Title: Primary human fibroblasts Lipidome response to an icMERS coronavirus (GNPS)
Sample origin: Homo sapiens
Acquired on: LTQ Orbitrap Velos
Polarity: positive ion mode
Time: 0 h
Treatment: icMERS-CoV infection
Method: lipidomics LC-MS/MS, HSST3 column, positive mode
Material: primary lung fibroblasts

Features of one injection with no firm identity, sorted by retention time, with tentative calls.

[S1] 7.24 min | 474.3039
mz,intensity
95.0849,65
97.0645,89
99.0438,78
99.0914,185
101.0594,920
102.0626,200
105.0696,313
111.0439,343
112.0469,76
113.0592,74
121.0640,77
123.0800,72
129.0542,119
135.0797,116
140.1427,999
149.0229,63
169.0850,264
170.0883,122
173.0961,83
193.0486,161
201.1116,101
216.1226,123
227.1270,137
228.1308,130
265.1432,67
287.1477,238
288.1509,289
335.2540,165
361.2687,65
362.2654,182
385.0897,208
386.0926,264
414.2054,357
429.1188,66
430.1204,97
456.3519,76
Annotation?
Low-mass fragments fit 140.1427 C9H18N+, 129.0542 C6H9O3+, 123.0800 C8H11O+, 113.0592 C6H9O2+, 111.0439 C6H7O2+, 105.0696 C8H9+, 101.0594 C5H9O2+, 99.0914 C5H11N2+, 99.0438 C5H7O2+, 97.0645 C6H9O+, 95.0849 C7H11+. Formula: undetermined. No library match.

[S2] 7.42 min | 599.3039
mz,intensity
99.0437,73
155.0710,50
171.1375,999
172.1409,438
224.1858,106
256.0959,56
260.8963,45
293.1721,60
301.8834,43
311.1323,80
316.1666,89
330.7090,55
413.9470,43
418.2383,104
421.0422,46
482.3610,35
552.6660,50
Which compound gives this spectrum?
Low-mass fragments fit 171.1375 C10H19O2+, 99.0437 C5H7O2+. Formula: undetermined. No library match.

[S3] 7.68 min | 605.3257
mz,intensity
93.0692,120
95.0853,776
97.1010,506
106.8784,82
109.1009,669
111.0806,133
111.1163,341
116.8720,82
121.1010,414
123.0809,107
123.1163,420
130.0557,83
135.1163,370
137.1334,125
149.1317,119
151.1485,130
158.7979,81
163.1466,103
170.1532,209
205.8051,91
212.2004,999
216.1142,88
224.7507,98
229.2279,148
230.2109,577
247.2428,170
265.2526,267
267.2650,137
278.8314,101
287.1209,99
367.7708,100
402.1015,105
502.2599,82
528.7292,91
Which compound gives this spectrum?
Best ion formula, uncertain: C28H49N2O12+. Another ion of the same compound would help confirm this.
Peaks: m/z 93.0692 C7H9+ | m/z 95.0853 C7H11+ | m/z 97.1010 C7H13+ | m/z 109.1009 C8H13+ | m/z 111.0806 C7H11O+ | m/z 111.1163 C8H15+ | m/z 121.1010 C9H13+ | m/z 123.0809 C8H11O+ | m/z 123.1163 C9H15+ | m/z 135.1163 C10H15+ | m/z 149.1317 C11H17+ | m/z 151.1485 C11H19+ | m/z 170.1532 C10H20NO+ | m/z 212.2004 C13H26NO+ | m/z 230.2109 C13H28NO2+ | m/z 265.2526 C18H33O+

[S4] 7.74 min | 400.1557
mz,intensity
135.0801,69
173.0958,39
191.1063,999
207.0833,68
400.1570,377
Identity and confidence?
Best ion formula, uncertain: C22H26NO4S+.
Peaks: m/z 135.0801 C9H11O+ | m/z 191.1063 C12H15O2+ | m/z 207.0833 C12H15OS+ loss of C10H11NO3 | m/z 400.1570 C22H26NO4S+ (precursor)

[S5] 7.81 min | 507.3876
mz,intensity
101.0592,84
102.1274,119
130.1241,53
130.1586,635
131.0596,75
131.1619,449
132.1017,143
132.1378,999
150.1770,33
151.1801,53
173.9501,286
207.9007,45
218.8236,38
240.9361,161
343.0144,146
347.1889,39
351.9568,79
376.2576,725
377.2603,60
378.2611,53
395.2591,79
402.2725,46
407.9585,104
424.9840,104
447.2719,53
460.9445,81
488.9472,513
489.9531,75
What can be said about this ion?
Low-mass fragments fit 132.1378 C7H18NO+, 132.1017 C6H14NO2+, 131.0596 C8H7N2+, 130.1586 C8H20N+, 102.1274 C6H16N+. Formula: undetermined. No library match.

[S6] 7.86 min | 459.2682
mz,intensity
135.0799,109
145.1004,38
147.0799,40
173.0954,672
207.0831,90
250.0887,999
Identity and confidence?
Best ion formula, uncertain: C22H39N2O8+. Another ion of the same compound would help confirm this.

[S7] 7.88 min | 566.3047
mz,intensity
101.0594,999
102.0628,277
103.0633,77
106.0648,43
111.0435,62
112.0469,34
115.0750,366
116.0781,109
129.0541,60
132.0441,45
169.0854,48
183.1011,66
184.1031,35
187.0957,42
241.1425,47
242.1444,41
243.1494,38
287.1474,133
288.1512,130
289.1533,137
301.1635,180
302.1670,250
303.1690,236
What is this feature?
Best ion formula, uncertain: C28H44N3O9+.
Peaks: m/z 101.0594 C5H9O2+ | m/z 106.0648 C7H8N+ | m/z 111.0435 C6H7O2+ | m/z 115.0750 C6H11O2+ | m/z 129.0541 C6H9O3+ | m/z 132.0441 C8H6NO+ | m/z 169.0854 C9H13O3+ | m/z 183.1011 C10H15O3+ | m/z 187.0957 C9H15O4+ | m/z 241.1425 C13H21O4+ | m/z 287.1474 C14H23O6+ | m/z 288.1512 C21H20O+• | m/z 289.1533 C16H21N2O3+ | m/z 301.1635 C15H25O6+ | m/z 302.1670 C22H22O+• | m/z 303.1690 C17H23N2O3+

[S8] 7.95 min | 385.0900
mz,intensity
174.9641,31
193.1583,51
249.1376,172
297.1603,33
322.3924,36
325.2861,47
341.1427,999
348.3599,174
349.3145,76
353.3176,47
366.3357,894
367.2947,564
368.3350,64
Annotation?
Best ion formula, uncertain: C20H17O8+. This scan alone may not settle the call.
